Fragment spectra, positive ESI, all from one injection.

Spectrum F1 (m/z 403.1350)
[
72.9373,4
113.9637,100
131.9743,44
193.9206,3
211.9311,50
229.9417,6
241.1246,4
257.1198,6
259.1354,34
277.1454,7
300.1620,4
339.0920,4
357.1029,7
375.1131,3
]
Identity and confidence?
Reads as iron adduct ion (FeC16H31N2O4S+). (p = 0.83). tR 5.7 min.

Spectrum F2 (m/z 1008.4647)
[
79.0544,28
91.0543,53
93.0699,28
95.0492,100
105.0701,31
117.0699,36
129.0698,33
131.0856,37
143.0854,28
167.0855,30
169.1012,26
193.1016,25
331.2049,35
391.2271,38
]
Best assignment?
Small ions: 169.1012 C13H13+, 143.0854 C11H11+, 131.0856 C10H11+, 129.0698 C10H9+, 117.0699 C9H9+, 105.0701 C8H9+, 95.0492 C6H7O+, 93.0699 C7H9+, 91.0543 C7H7+, 79.0544 C6H7+. Commonly read as 91.0543 (benzyl or tropylium), though other structures fit. tR 5.7 min.

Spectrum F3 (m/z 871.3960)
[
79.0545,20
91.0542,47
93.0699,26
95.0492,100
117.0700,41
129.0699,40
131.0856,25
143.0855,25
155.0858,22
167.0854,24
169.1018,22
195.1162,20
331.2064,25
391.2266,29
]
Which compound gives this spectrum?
Small ions: 169.1018 C13H13+, 155.0858 C12H11+, 143.0855 C11H11+, 131.0856 C10H11+, 129.0699 C10H9+, 117.0700 C9H9+, 95.0492 C6H7O+, 93.0699 C7H9+, 91.0542 C7H7+, 79.0545 C6H7+. Commonly read as 91.0542 (benzyl or tropylium), though other structures fit. tR 5.7 min.

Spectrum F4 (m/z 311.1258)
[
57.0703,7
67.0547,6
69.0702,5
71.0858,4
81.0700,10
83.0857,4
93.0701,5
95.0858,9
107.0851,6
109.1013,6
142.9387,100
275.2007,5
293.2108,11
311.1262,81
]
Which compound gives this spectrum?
Small ions: 109.1013 C8H13+, 107.0851 C8H11+, 95.0858 C7H11+, 81.0700 C6H9+, 69.0702 C5H9+, 67.0547 C5H7+, 57.0703 C4H9+. tR 5.7 min.

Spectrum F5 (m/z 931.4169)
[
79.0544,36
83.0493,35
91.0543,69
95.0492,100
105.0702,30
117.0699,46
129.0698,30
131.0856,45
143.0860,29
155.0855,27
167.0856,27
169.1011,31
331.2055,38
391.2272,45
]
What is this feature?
Small ions: 169.1011 C13H13+, 155.0855 C12H11+, 143.0860 C11H11+, 131.0856 C10H11+, 129.0698 C10H9+, 117.0699 C9H9+, 105.0702 C8H9+, 95.0492 C6H7O+, 91.0543 C7H7+, 83.0493 C5H7O+, 79.0544 C6H7+. Commonly read as 91.0543 (benzyl or tropylium), though other structures fit. tR 5.7 min.

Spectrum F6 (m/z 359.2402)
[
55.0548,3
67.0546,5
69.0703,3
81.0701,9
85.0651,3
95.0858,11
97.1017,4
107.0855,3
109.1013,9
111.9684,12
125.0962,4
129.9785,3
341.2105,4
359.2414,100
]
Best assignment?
Best ion formula, uncertain: C17H36NaO6+. Another ion of the same compound would help confirm this. (p = 0.54). tR 5.7 min.
Assigned peaks: 55.0548 C4H7+; 67.0546 C5H7+; 69.0703 C5H9+; 81.0701 C6H9+; 85.0651 C5H9O+; 95.0858 C7H11+; 97.1017 C7H13+; 107.0855 C8H11+; 109.1013 C8H13+; 125.0962 C8H13O+; 359.2414 C17H36NaO6+ precursor

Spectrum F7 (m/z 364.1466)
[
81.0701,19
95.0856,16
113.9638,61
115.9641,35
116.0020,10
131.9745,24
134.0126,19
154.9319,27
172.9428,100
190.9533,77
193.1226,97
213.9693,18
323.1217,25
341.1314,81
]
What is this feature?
Small ions: 95.0856 C7H11+, 81.0701 C6H9+. tR 5.7 min.

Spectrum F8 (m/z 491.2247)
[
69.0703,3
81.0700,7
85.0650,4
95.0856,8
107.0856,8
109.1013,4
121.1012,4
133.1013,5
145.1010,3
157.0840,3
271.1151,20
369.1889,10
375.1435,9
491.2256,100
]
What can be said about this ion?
C24H36NaO9+; most likely C24H36O9 as [M+Na]+. No structure assigned. (p = 0.84). tR 5.7 min.
Assigned peaks: 69.0703 C5H9+; 81.0700 C6H9+; 85.0650 C5H9O+; 95.0856 C7H11+; 107.0856 C8H11+; 109.1013 C8H13+; 121.1012 C9H13+; 133.1013 C10H13+; 145.1010 C11H13+; 157.0840 C6H14NaO3+; 271.1151 C11H20NaO6+; 369.1889 C17H30NaO7+; 491.2256 C24H36NaO9+ precursor

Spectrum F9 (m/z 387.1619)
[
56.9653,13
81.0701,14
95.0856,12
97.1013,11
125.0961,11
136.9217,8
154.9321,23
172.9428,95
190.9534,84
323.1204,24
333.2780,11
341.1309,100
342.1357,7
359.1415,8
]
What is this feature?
Small ions: 125.0961 C8H13O+, 97.1013 C7H13+, 95.0856 C7H11+, 81.0701 C6H9+. tR 5.7 min.

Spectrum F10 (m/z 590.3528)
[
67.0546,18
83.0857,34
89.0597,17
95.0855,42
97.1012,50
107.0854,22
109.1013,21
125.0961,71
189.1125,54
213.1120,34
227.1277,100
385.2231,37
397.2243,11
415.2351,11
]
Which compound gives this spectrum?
Best ion formula, uncertain: C29H52NO11+. This scan alone may not settle the call. (p = 0.70). tR 5.8 min.
Assigned peaks: 67.0546 C5H7+; 83.0857 C6H11+; 89.0597 C4H9O2+; 95.0855 C7H11+; 97.1012 C7H13+; 107.0854 C8H11+; 109.1013 C8H13+; 125.0961 C8H13O+; 189.1125 C9H17O4+; 213.1120 C11H17O4+; 227.1277 C12H19O4+; 385.2231 C20H33O7+

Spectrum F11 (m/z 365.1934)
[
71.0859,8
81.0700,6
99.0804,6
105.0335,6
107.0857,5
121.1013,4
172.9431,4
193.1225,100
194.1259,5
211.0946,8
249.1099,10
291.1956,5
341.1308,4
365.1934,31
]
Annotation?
Best ion formula, uncertain: C18H30NaO6+. This scan alone may not settle the call. (p = 0.69). tR 5.8 min.
Assigned peaks: 71.0859 C5H11+; 81.0700 C6H9+; 99.0804 C6H11O+; 105.0335 C7H5O+; 107.0857 C8H11+; 121.1013 C9H13+; 193.1225 C12H17O2+; 211.0946 C9H16NaO4+; 249.1099 C12H18NaO4+; 291.1956 C18H27O3+ loss of H3NaO3; 365.1934 C18H30NaO6+ precursor

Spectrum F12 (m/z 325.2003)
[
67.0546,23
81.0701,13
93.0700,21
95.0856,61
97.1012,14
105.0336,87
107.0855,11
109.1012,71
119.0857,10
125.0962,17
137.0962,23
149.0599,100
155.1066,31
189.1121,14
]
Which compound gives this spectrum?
Best ion formula, uncertain: C18H29O5+. (p = 0.56). tR 5.8 min.
Assigned peaks: 67.0546 C5H7+; 81.0701 C6H9+; 93.0700 C7H9+; 95.0856 C7H11+; 97.1012 C7H13+; 105.0336 C7H5O+; 107.0855 C8H11+; 109.1012 C8H13+; 119.0857 C9H11+; 125.0962 C8H13O+; 137.0962 C9H13O+; 149.0599 C9H9O2+; 155.1066 C9H15O2+; 189.1121 C9H17O4+

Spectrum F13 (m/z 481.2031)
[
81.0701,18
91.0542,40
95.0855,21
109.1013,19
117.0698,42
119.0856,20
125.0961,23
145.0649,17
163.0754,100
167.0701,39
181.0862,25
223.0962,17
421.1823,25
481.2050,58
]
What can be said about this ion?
Precursor loses C2H4O2 to 421.1823. Candidate ion formulas, none certain: C19H33N2O12+ (100% of fragment height). The first would be C19H32N2O12 as [M+H]+. Under C19H33N2O12+: peaks explained: 421.1823 C17H29N2O10+, 223.0962 C12H15O4+, 181.0862 C10H13O3+, 167.0701 C9H11O3+, 163.0754 C10H11O2+, 145.0649 C10H9O+, 125.0961 C8H13O+, 119.0856 C9H11+, 117.0698 C9H9+, 109.1013 C8H13+, 95.0855 C7H11+, 91.0542 C7H7+, 81.0701 C6H9+. tR 5.8 min.

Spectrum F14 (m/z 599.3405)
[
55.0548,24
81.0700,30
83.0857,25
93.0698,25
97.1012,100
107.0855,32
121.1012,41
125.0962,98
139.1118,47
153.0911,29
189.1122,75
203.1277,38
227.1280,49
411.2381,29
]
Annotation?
Best ion formula, uncertain: C31H51O11+. (p = 0.61). tR 5.8 min.
Assigned peaks: 55.0548 C4H7+; 81.0700 C6H9+; 83.0857 C6H11+; 93.0698 C7H9+; 97.1012 C7H13+; 107.0855 C8H11+; 121.1012 C9H13+; 125.0962 C8H13O+; 139.1118 C9H15O+; 153.0911 C9H13O2+; 189.1122 C9H17O4+; 203.1277 C10H19O4+; 227.1280 C12H19O4+; 411.2381 C22H35O7+

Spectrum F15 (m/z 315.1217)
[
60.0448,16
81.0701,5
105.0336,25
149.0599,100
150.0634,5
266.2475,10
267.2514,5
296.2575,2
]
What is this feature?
[M+H]+ of C18H18O5; best candidate, uncertain: Diethylene glycol dibenzoate, O=C(OCCOCCOC(=O)c1ccccc1)c1ccccc1. (p = 0.57). tR 5.8 min.
Candidates for C18H18O5 [M+H]+, with the chance of each: Diethylene glycol dibenzoate, O=C(OCCOCCOC(=O)c1ccccc1)c1ccccc1 (57%); none of these (43%)
Assigned peaks: 81.0701 C6H9+; 105.0336 C7H5O+; 149.0599 C9H9O2+

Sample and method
MS platform: Q Exactive
Study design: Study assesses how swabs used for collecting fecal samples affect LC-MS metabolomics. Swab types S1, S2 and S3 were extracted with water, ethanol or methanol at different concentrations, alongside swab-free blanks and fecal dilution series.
Run type: blank
Method: C18 RP-UHPLC Q Exactive positive
Study: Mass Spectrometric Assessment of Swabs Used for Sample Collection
